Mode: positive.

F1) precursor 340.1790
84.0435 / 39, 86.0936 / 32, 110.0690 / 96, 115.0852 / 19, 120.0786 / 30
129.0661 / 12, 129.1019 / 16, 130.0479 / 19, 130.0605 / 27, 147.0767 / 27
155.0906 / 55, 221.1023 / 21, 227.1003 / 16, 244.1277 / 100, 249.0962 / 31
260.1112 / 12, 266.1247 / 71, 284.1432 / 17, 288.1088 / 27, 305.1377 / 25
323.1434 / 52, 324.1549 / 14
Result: Ion formula probably C18H22N5O2+. This scan alone may not settle the call. Some main peaks are unassigned, so the spectrum may be mixed. Observed at 0.9 min.

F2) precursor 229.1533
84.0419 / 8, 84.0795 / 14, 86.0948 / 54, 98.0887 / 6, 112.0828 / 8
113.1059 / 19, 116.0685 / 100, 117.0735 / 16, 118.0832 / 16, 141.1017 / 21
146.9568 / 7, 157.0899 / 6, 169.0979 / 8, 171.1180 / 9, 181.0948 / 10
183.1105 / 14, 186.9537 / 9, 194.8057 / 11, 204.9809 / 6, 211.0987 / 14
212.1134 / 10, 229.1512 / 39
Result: Composition C11H21N2O3+; not identified further. This scan alone may not settle the call. Some main peaks are unassigned, so the spectrum may be mixed. Observed at 0.9 min.

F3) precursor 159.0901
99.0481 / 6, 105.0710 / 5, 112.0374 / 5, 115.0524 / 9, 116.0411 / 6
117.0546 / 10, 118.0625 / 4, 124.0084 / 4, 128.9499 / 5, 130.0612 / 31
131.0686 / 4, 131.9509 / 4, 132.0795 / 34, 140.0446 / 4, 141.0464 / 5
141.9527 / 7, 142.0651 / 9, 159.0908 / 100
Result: Precursor loses HCN to 132.0795. Small ions: 142.0651 C10H8N+, 117.0546 C5H9O3+. Observed at 0.9 min.

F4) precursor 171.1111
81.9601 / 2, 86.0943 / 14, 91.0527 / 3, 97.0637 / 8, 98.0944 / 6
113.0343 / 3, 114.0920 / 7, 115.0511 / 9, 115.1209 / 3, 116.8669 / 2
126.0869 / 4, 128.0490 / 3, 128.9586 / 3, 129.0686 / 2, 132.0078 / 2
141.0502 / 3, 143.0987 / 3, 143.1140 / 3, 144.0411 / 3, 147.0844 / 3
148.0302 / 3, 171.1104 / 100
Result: Not annotated. Observed at 0.9 min.

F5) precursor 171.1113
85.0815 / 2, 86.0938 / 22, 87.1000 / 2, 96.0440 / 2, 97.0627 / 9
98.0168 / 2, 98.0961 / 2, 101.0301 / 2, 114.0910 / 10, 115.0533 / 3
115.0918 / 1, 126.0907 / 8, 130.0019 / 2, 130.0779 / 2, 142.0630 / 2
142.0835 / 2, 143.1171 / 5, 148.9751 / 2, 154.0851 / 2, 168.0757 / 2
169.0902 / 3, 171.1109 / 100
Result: Composition C8H15N2O2+; not identified further. This scan alone may not settle the call. Observed at 0.9 min.

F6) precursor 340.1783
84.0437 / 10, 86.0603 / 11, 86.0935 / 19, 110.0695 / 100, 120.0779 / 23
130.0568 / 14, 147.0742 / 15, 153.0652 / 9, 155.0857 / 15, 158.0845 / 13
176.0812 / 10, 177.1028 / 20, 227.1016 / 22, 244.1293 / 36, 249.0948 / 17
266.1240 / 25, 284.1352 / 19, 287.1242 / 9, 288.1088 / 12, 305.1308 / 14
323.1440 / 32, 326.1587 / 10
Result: Ion formula probably C18H22N5O2+. This scan alone may not settle the call. Some main peaks are unassigned, so the spectrum may be mixed. Observed at 0.9 min.

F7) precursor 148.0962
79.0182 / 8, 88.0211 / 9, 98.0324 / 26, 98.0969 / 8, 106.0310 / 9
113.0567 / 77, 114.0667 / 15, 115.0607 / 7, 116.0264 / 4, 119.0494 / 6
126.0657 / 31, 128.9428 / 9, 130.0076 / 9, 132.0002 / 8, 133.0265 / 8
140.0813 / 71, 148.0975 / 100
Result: Ion formula probably C6H14NO3+. Observed at 0.9 min.

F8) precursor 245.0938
84.0797 / 7 <C5H10N+>, 86.0992 / 2, 110.0729 / 2, 114.0530 / 3, 116.0630 / 3
120.0795 / 8, 129.0997 / 4, 130.0632 / 2, 141.0651 / 17 <C6H9N2O2+>, 142.0661 / 2
144.0702 / 3, 147.1093 / 6, 148.0758 / 3, 158.0581 / 4, 169.0941 / 2
179.0921 / 2, 197.0906 / 100 <C9H13N2O3+ (loss of CH4S)>, 198.0931 / 11, 201.0959 / 2, 217.1325 / 12
218.1345 / 4, 245.0950 / 10 <precursor>
Result: Tentatively CSCCC1NC(=O)C2CC(O)CN2C1=O or a related isomer (C10H16N2O3S, [M+H]+). Likely class: Carboxylic acids and derivatives. Observed at 0.9 min.
Ranked candidates for C10H16N2O3S [M+H]+: CSCCC1NC(=O)C2CC(O)CN2C1=O: 59% | other: 41%

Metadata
Study organism: Homo sapiens
Acquired on: maXis
Preparation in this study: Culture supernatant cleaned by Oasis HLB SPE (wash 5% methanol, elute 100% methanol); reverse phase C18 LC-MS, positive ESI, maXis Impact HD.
Material: culture supernatant
Extract: SPE, 100% methanol elution
Setting: anaerobic
Method: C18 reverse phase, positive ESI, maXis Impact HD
Strain: Veillonella sp. 3 1 44
Medium: reinforced clostridial medium
Data set: HMP cultures full set
